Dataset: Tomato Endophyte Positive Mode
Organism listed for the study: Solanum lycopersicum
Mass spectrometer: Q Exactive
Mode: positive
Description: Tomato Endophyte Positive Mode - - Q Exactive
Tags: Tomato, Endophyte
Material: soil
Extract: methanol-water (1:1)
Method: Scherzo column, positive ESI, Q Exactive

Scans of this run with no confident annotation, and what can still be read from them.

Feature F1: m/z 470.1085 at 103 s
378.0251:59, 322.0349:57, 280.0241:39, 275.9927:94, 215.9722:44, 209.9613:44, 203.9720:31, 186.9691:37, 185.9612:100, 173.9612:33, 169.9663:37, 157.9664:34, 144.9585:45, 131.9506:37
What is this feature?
Probably not a sample metabolite as such: iron adduct ion, FeC16H30O12+.

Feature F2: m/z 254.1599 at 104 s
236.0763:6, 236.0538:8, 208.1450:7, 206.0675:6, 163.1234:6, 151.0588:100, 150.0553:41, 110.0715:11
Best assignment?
Ion formula probably C11H20N5O2+. A better scan would help confirm this. Much of the strong signal is not assigned to this ion.

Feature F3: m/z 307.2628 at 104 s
307.2629:28 [precursor], 265.0599:8, 261.2215:17 [C18H29O+ loss of C2H6O], 243.2111:13 [C18H27+ loss of C2H8O2], 137.1326:13 [C10H17+ loss of C10H18O2], 135.1170:11 [C10H15+ loss of C10H20O2], 123.1170:31 [C9H15+ loss of C11H20O2], 121.1014:13 [C9H13+ loss of C11H22O2], 109.1014:49 [C8H13+ loss of C12H22O2], 107.0857:13 [C8H11+], 95.0857:87 [C7H11+], 93.0701:12 [C7H9+], 81.0702:100 [C6H9+], 79.0545:11 [C6H7+]
Annotation?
C20H35O2+; most likely C20H34O2 as [M+H]+. No structure assigned. Likely class: Fatty Acyls.

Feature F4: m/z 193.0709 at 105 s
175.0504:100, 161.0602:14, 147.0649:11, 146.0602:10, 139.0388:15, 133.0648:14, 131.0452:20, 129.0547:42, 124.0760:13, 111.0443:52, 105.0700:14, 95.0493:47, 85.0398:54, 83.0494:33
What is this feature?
Tentatively Quinic acid, O=C(O)C1(O)CC(O)C(O)C(O)C1 (C7H12O6, [M+H]+).

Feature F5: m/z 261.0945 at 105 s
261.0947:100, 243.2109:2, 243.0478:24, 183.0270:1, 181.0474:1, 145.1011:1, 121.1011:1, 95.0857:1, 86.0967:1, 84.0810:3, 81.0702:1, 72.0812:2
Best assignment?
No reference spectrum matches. No confident formula. Low-mass fragments fit 121.1011 C9H13+, 86.0967 C5H12N+, 84.0810 C5H10N+, 72.0812 C4H10N+.

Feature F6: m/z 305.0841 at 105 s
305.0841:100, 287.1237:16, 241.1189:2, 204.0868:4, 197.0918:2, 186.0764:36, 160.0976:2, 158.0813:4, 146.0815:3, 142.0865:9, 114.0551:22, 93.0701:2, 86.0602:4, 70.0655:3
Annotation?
The ion is C10H18NaO9+. A better scan would help confirm this.

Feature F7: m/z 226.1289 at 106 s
209.1286:49, 209.0930:16, 198.0742:43, 180.0650:30, 154.0479:37, 127.0392:19 [C6H7O3+ loss of C2H13NO3], 125.0712:20, 111.0054:37, 97.0286:19 [C5H5O2+ loss of C3H15NO4], 96.0446:82, 91.0392:33 [C3H7O3+ loss of C5H13NO3], 85.0286:100 [C4H5O2+ loss of C4H15NO4], 84.0810:17, 70.0657:20
What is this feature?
Ion formula probably C8H20NO6+.

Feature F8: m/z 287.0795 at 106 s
287.0795:100 [precursor], 269.0692:13 [C9H17O7S+ loss of H2O], 151.0063:10 [C4H7O4S+ loss of C5H12O4], 149.0270:44 [C5H9O3S+ loss of C4H10O5], 131.0164:17 [C5H7O2S+ loss of C4H12O6], 117.0547:16 [C5H9O3+ loss of C4H10O5S], 107.0163:9 [C3H7O2S+ loss of C6H12O6], 105.0006:21 [C3H5O2S+ loss of C6H14O6], 103.0391:37 [C4H7O3+ loss of C5H12O5S], 99.0442:38 [C5H7O2+ loss of C4H12O6S], 89.0057:52 [C3H5OS+ loss of C6H14O7], 85.0286:13 [C4H5O2+], 81.0337:25 [C5H5O+], 71.0495:18 [C4H7O+]
What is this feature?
Ion formula probably C9H19O8S+.
Possible structures for C9H18O8S [M+H]+ (probability): O=C(O)C(O)CCS(=O)CC(O)C(O)C(O)CO (in silico), p=13% | not listed, p=87%

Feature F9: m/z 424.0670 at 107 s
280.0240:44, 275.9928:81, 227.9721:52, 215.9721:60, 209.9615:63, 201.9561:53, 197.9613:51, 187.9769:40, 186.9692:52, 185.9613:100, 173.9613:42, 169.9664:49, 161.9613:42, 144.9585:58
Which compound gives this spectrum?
Likely inorganic or metal-containing ion.

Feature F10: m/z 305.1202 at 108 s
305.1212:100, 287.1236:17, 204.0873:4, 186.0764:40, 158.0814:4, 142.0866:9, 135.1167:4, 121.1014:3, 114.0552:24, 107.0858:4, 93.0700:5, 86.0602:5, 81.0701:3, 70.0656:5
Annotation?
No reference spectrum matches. No confident formula. Low-mass fragments fit 135.1167 C10H15+, 121.1014 C9H13+, 107.0858 C8H11+, 93.0700 C7H9+, 86.0602 C4H8NO+, 81.0701 C6H9+, 70.0656 C4H8N+.

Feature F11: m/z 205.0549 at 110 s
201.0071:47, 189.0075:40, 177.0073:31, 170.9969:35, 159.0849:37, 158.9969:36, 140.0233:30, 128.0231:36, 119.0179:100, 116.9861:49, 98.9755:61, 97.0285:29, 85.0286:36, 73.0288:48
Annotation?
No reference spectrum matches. No confident formula. Low-mass fragments fit 97.0285 C5H5O2+, 85.0286 C4H5O2+, 73.0288 C3H5O2+.

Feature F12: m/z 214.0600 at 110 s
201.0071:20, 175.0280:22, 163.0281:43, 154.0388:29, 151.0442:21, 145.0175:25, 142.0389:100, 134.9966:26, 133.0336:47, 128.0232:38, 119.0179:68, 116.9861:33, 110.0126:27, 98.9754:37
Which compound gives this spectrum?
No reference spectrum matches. No confident formula. Neutral losses: C2H4O2 to 154.0388.

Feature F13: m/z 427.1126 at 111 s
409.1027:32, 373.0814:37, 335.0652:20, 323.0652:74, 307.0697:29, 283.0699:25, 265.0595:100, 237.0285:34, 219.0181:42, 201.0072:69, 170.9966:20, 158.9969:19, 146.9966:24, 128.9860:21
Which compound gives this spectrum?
Likely metal adduct ion.

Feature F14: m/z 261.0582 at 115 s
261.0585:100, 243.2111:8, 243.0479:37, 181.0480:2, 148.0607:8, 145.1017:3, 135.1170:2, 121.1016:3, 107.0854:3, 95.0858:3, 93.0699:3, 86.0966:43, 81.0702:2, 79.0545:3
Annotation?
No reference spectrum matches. No confident formula. Neutral losses: H2O to 243.0479. Low-mass fragments fit 107.0854 C8H11+, 93.0699 C7H9+, 81.0702 C6H9+, 79.0545 C6H7+.

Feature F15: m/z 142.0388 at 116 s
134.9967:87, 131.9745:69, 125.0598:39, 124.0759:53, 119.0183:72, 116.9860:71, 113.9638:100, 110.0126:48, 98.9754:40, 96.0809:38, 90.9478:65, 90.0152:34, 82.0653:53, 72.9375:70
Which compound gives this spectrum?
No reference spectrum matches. No confident formula. Neutral losses: CH4O to 110.0126.

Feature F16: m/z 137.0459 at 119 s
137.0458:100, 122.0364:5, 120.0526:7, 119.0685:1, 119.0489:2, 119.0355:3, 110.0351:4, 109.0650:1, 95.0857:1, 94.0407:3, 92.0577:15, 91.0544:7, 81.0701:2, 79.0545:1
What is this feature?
C5H5N4O+; most likely C5H4N4O as [M+H]+. No structure assigned.

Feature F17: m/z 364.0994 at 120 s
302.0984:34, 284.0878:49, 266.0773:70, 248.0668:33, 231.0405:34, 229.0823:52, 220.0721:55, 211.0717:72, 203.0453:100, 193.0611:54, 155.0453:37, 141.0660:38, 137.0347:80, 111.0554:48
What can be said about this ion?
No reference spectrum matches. Candidate ion formulas, none certain: C12H18N3O10+, score 0.60. Top candidate: [M+H]+ of C12H17N3O10. Assuming C12H18N3O10+: assigned ions: 302.0984 C11H16N3O7+, 284.0878 C11H14N3O6+, 266.0773 C11H12N3O5+, 248.0668 C11H10N3O4+, 231.0405 C11H7N2O4+, 229.0823 C9H13N2O5+, 220.0721 C10H10N3O3+, 211.0717 C9H11N2O4+, 203.0453 C10H7N2O3+, 193.0611 C9H9N2O3+, 155.0453 C6H7N2O3+, 141.0660 C6H9N2O2+, 137.0347 C6H5N2O2+, 111.0554 C5H7N2O+.

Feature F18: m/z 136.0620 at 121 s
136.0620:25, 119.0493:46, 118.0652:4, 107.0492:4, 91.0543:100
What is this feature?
The ion is C5H6N5+. Much of the strong signal is not assigned to this ion.

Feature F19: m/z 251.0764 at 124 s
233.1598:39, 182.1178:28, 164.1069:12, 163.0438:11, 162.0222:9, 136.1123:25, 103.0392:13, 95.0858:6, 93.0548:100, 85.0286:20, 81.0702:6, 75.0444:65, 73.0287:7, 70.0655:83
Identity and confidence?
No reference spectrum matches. No confident formula. Neutral losses: C6H8O6 to 75.0444. Low-mass fragments fit 103.0392 C4H7O3+, 93.0548 C3H9O3+, 85.0286 C4H5O2+, 75.0444 C3H7O2+, 73.0287 C3H5O2+, 70.0655 C4H8N+.

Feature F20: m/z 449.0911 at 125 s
449.0899:100 [precursor], 431.0822:3 [C15H20NaO13+ loss of H2O], 389.0707:9 [C13H18NaO12+ loss of C2H4O2], 375.0544:11 [C12H16NaO12+ loss of C3H6O2], 359.0596:2 [C12H16NaO11+ loss of C3H6O3], 357.0426:2 [C12H14NaO11+ loss of C3H8O3], 299.0752:2, 287.0736:3 [C10H16NaO8+ loss of C5H6O6], 285.0576:2 [C10H14NaO8+ loss of C5H8O6], 243.0476:12 [C8H12NaO7+], 229.0324:12 [C7H10NaO7+], 226.0442:1, 225.0380:2 [C8H10NaO6+], 195.0256:1
Which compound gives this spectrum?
Ion formula probably C15H22NaO14+.

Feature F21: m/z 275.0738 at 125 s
275.0740:100 [precursor], 257.1127:4, 243.0474:8 [C8H12NaO7+ loss of CH4O], 232.0930:3, 185.0422:14 [C6H10NaO5+ loss of C3H6O3], 145.0613:2, 140.0709:2, 125.0711:23, 114.0551:3, 113.0210:15 [C3H6NaO3+ loss of C6H10O5], 108.0445:2, 85.0287:2 [C4H5O2+ loss of C5H11NaO6], 84.0810:2, 73.0289:2 [C3H5O2+]
Best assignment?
C9H16NaO8+; most likely C9H16O8 as [M+Na]+. No structure assigned.

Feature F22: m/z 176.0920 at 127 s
176.0923:5 [precursor], 131.0342:6 [C5H7O4+ loss of C2H7N], 130.0865:35 [C6H12NO2+ loss of CH2O2], 130.0501:31 [C5H8NO3+ loss of C2H6O], 85.0286:6 [C4H5O2+ loss of C3H9NO2], 84.0446:100 [C4H6NO+ loss of C3H8O3]
What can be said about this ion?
[M+H]+ of C7H13NO4, probably Poly(gamma-ethyl L-glutamate), CCOC(=O)CCC(N)C(=O)O.
Possible structures for C7H13NO4 [M+H]+ (probability): Poly(gamma-ethyl L-glutamate), CCOC(=O)CCC(N)C(=O)O, p=77% | not listed, p=23%

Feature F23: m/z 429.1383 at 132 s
429.1376:100 [precursor], 411.0302:1, 267.0840:13 [C11H16NaO6+ loss of C6H10O5], 266.0771:1, 248.2706:1, 205.0476:10 [C9H10NaO4+], 185.0420:2 [C6H10NaO5+]
Best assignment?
[M+Na]+ of C17H26O11; a weak lead is COc1cc(C(O)C(O)CO)cc(OC)c1OC1OC(CO)C(O)C(O)C1O or something close to it. Likely class: Organooxygen compounds.
Possible structures for C17H26O11 [M+Na]+ (probability): COc1cc(C(O)C(O)CO)cc(OC)c1OC1OC(CO)C(O)C(O)C1O, p=69% | not listed, p=31%

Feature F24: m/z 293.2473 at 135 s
293.2467:25 [precursor], 265.0592:14, 261.2218:10 [C18H29O+ loss of CH4O], 137.1328:13 [C10H17+ loss of C9H16O2], 123.1169:26 [C9H15+ loss of C10H18O2], 121.1016:13 [C9H13+ loss of C10H20O2], 116.9863:14, 109.1014:53 [C8H13+ loss of C11H20O2], 107.0857:9 [C8H11+ loss of C11H22O2], 98.9756:11, 95.0856:82 [C7H11+ loss of C12H22O2], 93.0702:14 [C7H9+], 81.0701:100 [C6H9+], 79.0546:13 [C6H7+]
Identity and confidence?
Tentatively the lipid FA 18:3 methyl ester (C19H32O2, [M+H]+).

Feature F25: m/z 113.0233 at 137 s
113.0234:31 [precursor], 96.0080:10, 95.0128:100 [C5H3O2+ loss of H2O], 71.9296:5, 70.0291:14
Best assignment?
[M+H]+ of C5H4O3; a weak lead is 2-Furoic acid, O=C(O)c1ccco1 or something close to it.
Possible structures for C5H4O3 [M+H]+ (probability): 2-Furoic acid, O=C(O)c1ccco1, p=42% | 3-Furoic acid, O=C(O)c1ccoc1, p=3% | not listed, p=55%

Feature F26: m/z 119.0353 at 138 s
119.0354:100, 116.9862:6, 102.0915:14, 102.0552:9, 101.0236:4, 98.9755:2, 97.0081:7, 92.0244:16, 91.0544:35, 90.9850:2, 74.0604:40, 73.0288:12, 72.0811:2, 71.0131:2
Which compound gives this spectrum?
The ion is C5H3N4+. A better scan would help confirm this.

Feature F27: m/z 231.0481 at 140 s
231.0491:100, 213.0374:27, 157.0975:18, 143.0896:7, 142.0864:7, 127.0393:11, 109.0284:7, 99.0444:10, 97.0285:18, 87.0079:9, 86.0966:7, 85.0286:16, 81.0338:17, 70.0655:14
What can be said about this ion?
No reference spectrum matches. No confident formula. Neutral losses: H2O to 213.0374. Low-mass fragments fit 99.0444 C5H7O2+, 97.0285 C5H5O2+, 87.0079 C3H3O3+, 85.0286 C4H5O2+, 81.0338 C5H5O+.

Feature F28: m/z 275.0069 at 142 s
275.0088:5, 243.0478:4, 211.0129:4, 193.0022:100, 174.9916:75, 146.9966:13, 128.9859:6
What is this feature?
Likely metal adduct ion.

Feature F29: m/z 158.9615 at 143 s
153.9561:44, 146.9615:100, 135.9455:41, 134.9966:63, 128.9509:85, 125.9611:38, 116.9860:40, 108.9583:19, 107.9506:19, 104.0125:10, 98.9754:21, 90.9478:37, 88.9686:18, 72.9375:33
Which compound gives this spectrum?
Likely inorganic or metal-containing ion.
